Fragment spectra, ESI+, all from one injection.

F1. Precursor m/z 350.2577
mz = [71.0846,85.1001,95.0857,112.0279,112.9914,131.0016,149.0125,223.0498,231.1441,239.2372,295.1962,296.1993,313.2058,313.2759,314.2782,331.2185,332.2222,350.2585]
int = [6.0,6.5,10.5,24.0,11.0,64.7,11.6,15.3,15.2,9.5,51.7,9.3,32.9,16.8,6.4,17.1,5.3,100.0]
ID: By mass alone: 95.0857 C7H11+. No confident formula. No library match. Observed at 14.7 min.

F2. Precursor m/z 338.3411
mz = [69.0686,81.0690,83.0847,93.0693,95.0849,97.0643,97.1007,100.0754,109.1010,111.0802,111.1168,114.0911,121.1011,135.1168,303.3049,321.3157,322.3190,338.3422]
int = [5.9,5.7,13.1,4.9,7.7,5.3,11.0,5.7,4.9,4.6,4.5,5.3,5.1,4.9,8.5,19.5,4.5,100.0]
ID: Tentatively the lipid FA 22:1 amide (C22H43NO, [M+H]+). (p = 0.50). Observed at 17.8 min.
Annotated peaks: 338.3422 C22H44NO+ precursor; 321.3157 C22H41O+; 303.3049 C22H39+; 135.1168 C10H15+; 121.1011 C9H13+; 114.0911 C6H12NO+; 111.1168 C8H15+; 111.0802 C7H11O+; 109.1010 C8H13+; 100.0754 C5H10NO+; 97.1007 C7H13+; 97.0643 C6H9O+; 95.0849 C7H11+; 93.0693 C7H9+; 83.0847 C6H11+; 81.0690 C6H9+

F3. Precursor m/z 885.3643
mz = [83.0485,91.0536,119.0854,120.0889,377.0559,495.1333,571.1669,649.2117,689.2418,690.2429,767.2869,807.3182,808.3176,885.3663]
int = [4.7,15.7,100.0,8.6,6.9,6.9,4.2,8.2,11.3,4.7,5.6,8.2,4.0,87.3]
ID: By mass alone: 119.0854 C9H11+, 91.0536 C7H7+. Possible markers: 91.0536 (benzyl or tropylium). No confident formula. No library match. Observed at 18.0 min.

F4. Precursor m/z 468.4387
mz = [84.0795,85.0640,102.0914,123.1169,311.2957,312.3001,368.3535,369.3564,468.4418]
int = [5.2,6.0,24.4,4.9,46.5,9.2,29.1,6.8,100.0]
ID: The ion is C29H58NO3+. Observed at 15.1 min.

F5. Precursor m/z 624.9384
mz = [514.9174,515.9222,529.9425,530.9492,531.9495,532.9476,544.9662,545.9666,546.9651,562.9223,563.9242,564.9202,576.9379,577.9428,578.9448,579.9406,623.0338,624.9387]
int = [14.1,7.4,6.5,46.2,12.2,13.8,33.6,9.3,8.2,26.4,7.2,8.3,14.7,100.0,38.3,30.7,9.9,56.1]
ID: Reads as inorganic or metal-containing ion. (p = 0.80). Observed at 15.0 min.

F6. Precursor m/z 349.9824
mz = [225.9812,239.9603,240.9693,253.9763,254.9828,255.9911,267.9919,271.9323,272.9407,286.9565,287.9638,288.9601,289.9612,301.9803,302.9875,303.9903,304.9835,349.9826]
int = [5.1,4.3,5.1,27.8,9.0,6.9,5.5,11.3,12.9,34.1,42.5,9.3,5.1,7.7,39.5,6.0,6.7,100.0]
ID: Reads as inorganic or metal-containing ion. (p = 0.80). Observed at 12.0 min.

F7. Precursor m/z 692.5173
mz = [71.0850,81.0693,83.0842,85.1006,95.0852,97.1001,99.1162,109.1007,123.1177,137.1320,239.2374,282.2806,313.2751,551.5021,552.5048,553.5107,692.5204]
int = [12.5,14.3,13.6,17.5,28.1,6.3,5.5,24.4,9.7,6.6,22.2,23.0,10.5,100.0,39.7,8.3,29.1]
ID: By mass alone: 137.1320 C10H17+, 109.1007 C8H13+, 99.1162 C7H15+, 95.0852 C7H11+, 85.1006 C6H13+, 81.0693 C6H9+, 71.0850 C5H11+. No confident formula. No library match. Observed at 18.5 min.

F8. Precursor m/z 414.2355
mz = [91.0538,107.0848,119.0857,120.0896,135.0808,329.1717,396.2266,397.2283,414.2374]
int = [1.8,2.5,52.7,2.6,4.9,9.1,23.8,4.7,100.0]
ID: By mass alone: 135.0808 C9H11O+, 119.0857 C9H11+. No confident formula. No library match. Observed at 10.8 min.

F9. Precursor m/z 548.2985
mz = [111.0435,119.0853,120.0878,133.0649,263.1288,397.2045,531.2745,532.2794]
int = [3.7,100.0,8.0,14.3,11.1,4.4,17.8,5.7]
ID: By mass alone: 119.0853 C9H11+. No confident formula. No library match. Observed at 15.5 min.

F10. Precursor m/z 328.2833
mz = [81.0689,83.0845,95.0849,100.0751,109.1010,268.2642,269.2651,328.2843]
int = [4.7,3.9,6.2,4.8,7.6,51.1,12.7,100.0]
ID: The ion is C19H38NO3+. Observed at 10.3 min.

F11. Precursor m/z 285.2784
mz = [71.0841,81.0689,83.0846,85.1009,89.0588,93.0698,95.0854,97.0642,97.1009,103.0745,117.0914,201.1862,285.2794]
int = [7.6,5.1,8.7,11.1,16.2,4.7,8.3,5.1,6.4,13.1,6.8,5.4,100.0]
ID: [M+H]+ of C18H36O2; a weak lead is stearic acid, CCCCCCCCCCCCCCCCCC(=O)O or something close to it. Class: Fatty Acyls. (p = 0.56). Observed at 17.3 min.
Annotated peaks: 285.2794 C18H37O2+ precursor; 117.0914 C6H13O2+; 103.0745 C5H11O2+; 97.1009 C7H13+; 97.0642 C6H9O+; 95.0854 C7H11+; 93.0698 C7H9+; 85.1009 C6H13+; 83.0846 C6H11+; 81.0689 C6H9+
Ranked candidates for C18H36O2 [M+H]+: stearic acid, CCCCCCCCCCCCCCCCCC(=O)O (0.56); 7,15-dimethylhexadecanoic acid, CC(C)CCCCCCCC(C)CCCCCC(=O)O (0.03); 10,15-dimethylhexadecanoic acid, CC(C)CCCCC(C)CCCCCCCCC(=O)O (0.03); something else (0.38)

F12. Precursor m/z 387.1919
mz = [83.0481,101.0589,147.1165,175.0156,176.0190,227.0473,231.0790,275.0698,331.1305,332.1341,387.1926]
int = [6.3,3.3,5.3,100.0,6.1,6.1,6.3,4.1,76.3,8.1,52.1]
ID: Tentative composition C19H32O6P+. (p = 0.66). Observed at 10.0 min.
Annotated peaks: 387.1926 C19H32O6P+ precursor; 331.1305 C15H24O6P+; 227.0473 C10H12O4P+; 175.0156 C6H8O4P+; 147.1165 C11H15+; 83.0481 C5H7O+
Ranked candidates for C19H31O6P [M+H]+: CC(C)(C)c1ccc(OP2(=O)OCC(CO)(CO)CO2)c(C(C)(C)C)c1 (in silico) (0.18); something else (0.82)

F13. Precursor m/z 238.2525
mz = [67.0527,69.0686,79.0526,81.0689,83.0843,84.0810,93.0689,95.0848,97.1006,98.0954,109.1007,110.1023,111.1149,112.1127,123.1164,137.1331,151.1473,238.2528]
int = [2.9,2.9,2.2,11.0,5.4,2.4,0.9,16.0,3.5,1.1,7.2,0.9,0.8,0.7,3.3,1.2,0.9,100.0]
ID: Likely formula C16H31N ([M+H]+, ion C16H32N+). This scan alone may not settle the call. (p = 0.88). Observed at 10.4 min.
Annotated peaks: 238.2528 C16H32N+ precursor; 151.1473 C11H19+; 137.1331 C10H17+; 123.1164 C9H15+; 112.1127 C7H14N+; 109.1007 C8H13+; 98.0954 C6H12N+; 97.1006 C7H13+; 95.0848 C7H11+; 93.0689 C7H9+; 84.0810 C5H10N+; 81.0689 C6H9+
Ranked candidates for C16H31N [M+H]+: CCCCC1CCC2C(CCC)CCCC2N1 (in silico) (0.05); hexadeca-7,10-dien-1-amine, CCCCCC=CCC=CCCCCCCN (0.04); N,N,2,2,5,9-hexamethyldeca-4,8-dien-1-amine, CC(C)=CCCC(C)=CCC(C)(C)CN(C)C (0.03); something else (0.88)

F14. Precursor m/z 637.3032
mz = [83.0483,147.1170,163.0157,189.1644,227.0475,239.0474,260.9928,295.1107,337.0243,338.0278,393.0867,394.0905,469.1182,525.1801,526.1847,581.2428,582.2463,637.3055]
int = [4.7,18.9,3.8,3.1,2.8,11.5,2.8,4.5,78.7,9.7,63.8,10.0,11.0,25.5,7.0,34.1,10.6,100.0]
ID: Tentative composition C33H51O8P2+. (p = 0.58). Observed at 15.8 min.
Annotated peaks: 637.3055 C33H51O8P2+ precursor; 581.2428 C29H43O8P2+; 525.1801 C25H35O8P2+; 469.1182 C21H27O8P2+; 393.0867 C15H23O8P2+; 337.0243 C11H15O8P2+; 295.1107 C22H15O+; 239.0474 C11H12O4P+; 163.0157 C5H8O4P+; 147.1170 C11H15+; 83.0483 C5H7O+
Ranked candidates for C33H50O8P2 [M+H]+: CC(C)(C)c1ccc(OP2(=O)OCC3(CO2)COP(=O)(Oc2ccc(C(C)(C)C)cc2C(C)(C)C)OC3)c(C(C)(C)C)c1 (0.47); something else (0.53)

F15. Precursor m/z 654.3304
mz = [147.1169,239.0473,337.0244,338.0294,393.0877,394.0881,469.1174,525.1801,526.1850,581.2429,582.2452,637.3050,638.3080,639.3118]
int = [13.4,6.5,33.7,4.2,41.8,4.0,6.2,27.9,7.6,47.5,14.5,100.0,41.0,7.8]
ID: Tentative composition C33H54NO8P2+. This scan alone may not settle the call. (p = 0.79). Observed at 15.8 min.
Annotated peaks: 637.3050 C33H51O8P2+; 581.2429 C29H43O8P2+; 525.1801 C25H35O8P2+; 469.1174 C21H27O8P2+; 393.0877 C18H21NO5P2+•; 239.0473 C11H12O4P+; 147.1169 C11H15+

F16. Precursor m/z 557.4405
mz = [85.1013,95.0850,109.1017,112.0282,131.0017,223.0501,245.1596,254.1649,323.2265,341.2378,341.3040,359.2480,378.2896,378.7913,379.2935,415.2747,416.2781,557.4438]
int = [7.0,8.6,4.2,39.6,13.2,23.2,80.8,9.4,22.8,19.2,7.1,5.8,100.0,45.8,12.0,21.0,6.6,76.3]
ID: By mass alone: 95.0850 C7H11+, 85.1013 C6H13+. No confident formula. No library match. Observed at 16.3 min.

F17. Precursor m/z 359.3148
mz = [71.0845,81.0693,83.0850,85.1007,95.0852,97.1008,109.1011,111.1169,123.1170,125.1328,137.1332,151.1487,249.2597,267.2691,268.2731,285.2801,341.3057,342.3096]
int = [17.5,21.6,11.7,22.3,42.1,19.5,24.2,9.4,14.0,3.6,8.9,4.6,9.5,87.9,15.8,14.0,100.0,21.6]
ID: Likely the lipid MG 18:0 (C21H42O4, [M+H]+). Observed at 16.3 min.

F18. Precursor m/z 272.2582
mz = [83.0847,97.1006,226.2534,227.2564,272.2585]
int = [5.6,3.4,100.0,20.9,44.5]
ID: [M+H]+ of C16H33NO2; a weak lead is 2-aminohexadecanoic acid, CCCCCCCCCCCCCCC(N)C(=O)O or something close to it. Class: Carboxylic acids and derivatives. (p = 0.53). Observed at 10.5 min.
Annotated peaks: 272.2585 C16H34NO2+ precursor; 226.2534 C15H32N+; 83.0847 C6H11+
Ranked candidates for C16H33NO2 [M+H]+: 2-aminohexadecanoic acid, CCCCCCCCCCCCCCC(N)C(=O)O (0.53); something else (0.47)

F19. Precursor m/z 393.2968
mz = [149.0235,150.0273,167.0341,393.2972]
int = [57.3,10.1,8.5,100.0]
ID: Likely formula C22H42O4 ([M+Na]+, ion C22H42NaO4+). Observed at 17.9 min.

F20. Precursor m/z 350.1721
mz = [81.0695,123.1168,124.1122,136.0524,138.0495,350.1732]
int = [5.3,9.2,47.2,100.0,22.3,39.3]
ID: By mass alone: 124.1122 C8H14N+, 123.1168 C9H15+, 81.0695 C6H9+. Candidate ion formulas, none certain: C15H29NO6P+ 0.09. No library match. Observed at 11.5 min.

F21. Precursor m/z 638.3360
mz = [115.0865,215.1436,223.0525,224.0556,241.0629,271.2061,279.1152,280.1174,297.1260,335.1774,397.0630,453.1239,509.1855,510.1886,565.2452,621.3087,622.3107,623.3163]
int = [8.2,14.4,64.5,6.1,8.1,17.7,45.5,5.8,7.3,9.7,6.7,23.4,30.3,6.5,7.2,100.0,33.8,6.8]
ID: Tentative composition C33H54NO7P2+. (p = 0.67). Observed at 18.2 min.
Annotated peaks: 621.3087 C33H51O7P2+; 509.1855 C25H35O7P2+; 335.1774 C19H28O3P+; 297.1260 C22H17O+; 271.2061 C19H27O+; 241.0629 C11H14O4P+; 223.0525 C11H12O3P+; 215.1436 C15H19O+

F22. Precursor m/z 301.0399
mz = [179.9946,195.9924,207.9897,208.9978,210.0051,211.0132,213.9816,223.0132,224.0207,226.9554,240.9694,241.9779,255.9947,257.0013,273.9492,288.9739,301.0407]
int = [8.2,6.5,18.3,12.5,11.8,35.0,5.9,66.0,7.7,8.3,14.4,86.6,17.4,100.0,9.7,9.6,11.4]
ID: Likely iron adduct ion: FeC8H21O6S+. (p = 0.65). Observed at 10.9 min.

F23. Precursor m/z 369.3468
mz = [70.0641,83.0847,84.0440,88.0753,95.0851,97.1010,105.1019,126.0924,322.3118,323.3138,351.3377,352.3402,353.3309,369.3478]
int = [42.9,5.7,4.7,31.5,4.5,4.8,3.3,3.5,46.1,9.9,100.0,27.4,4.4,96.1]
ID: Likely formula C22H44N2O2 ([M+H]+, ion C22H45N2O2+). Observed at 11.6 min.

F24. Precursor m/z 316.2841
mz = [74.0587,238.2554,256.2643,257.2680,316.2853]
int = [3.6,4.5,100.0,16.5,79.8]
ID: The ion is C18H38NO3+. Observed at 10.4 min.

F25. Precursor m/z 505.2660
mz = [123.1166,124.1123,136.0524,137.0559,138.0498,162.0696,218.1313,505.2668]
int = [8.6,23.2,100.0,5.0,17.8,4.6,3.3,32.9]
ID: By mass alone: 124.1123 C8H14N+, 123.1166 C9H15+. No confident formula. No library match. Observed at 14.9 min.

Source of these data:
Organism or sample type: Burkholderia
Mass spectrometer: impact
Time: 48 h
Strain: Burkholderia cenocepacia J2315
Medium: LB
Extract: ethyl acetate
Title: Burkholderia trimethoprim LB
MassIVE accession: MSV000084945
